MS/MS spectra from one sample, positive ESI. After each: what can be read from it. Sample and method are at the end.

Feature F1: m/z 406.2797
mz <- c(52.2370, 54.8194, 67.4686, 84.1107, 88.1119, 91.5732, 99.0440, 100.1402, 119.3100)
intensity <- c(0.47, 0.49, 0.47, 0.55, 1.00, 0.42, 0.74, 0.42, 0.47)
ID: Best ion formula, uncertain: C20H40NO7+. This scan alone may not settle the call. Much of the strong signal is not assigned to this ion. The spectrum may be mixed. It comes off at 28.7 min. Collision energy 30.

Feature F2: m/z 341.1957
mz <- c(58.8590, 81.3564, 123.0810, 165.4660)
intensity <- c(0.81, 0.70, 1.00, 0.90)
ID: Best ion formula, uncertain: C18H29O6+. This scan alone may not settle the call. Much of the strong signal is not assigned to this ion. The spectrum may be mixed. It comes off at 28.7 min. Collision energy 30.

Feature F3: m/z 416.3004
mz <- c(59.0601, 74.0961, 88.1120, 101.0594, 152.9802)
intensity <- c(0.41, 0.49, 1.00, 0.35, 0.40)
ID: Best ion formula, uncertain: C22H42NO6+. This scan alone may not settle the call. Estimated probability 0.83. The spectrum may be mixed. It comes off at 28.7 min. Collision energy 30.
Fragment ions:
  101.0594 = C5H9O2+
  88.1120 = C5H14N+
  74.0961 = C4H12N+

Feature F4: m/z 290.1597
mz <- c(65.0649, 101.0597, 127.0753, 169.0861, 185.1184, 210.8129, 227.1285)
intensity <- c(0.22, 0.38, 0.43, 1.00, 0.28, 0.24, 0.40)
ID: Likely formula C13H20O6 ([M+NH4]+, ion C13H24NO6+). Estimated probability 0.83. The spectrum may be mixed. It comes off at 28.7 min. Collision energy 30.
Fragment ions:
  169.0861 = C9H13O3+ (loss of C4H11NO3)
  127.0753 = C7H11O2+ (loss of C6H13NO4)
  101.0597 = C5H9O2+ (loss of C8H15NO4)

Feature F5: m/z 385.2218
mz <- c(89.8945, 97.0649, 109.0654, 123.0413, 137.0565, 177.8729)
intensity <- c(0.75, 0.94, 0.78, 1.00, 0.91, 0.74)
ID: Best ion formula, uncertain: C20H33O7+. This scan alone may not settle the call. Much of the strong signal is not assigned to this ion. The spectrum may be mixed. It comes off at 28.7 min. Collision energy 30.

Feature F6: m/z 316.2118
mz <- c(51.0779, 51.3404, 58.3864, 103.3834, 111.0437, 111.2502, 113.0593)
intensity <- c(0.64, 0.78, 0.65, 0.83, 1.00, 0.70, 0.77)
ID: Ion formula C16H30NO5+; adduct and structure open. Much of the strong signal is not assigned to this ion. The spectrum may be mixed. It comes off at 28.7 min. Collision energy 30.

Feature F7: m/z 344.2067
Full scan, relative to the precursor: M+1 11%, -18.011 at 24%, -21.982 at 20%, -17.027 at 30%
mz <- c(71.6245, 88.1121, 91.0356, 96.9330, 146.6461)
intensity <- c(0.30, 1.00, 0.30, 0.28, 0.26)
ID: Best ion formula, uncertain: C17H30NO6+. This scan alone may not settle the call. Much of the strong signal is not assigned to this ion. It comes off at 28.7 min. Collision energy 30.

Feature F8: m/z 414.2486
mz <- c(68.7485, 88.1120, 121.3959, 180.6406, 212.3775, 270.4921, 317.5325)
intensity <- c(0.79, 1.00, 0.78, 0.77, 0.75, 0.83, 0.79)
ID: Best ion formula, uncertain: C21H36NO7+. Another ion of the same compound would help confirm this. Much of the strong signal is not assigned to this ion. The spectrum may be mixed. It comes off at 28.7 min. Collision energy 30.

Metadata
Organism or sample type: Caenorhabditis elegans
Acquired on: Thermo Orbitrap ID-X Tribrid
Sample metadata: genotype: wild type; time: day 1 adult; material: whole worms (day 1 adults); method: positive mode lipidomics, C18; medium: NGM plates with OP50, 51 mM NaCl; sample source: C.Elegans tissue
Study: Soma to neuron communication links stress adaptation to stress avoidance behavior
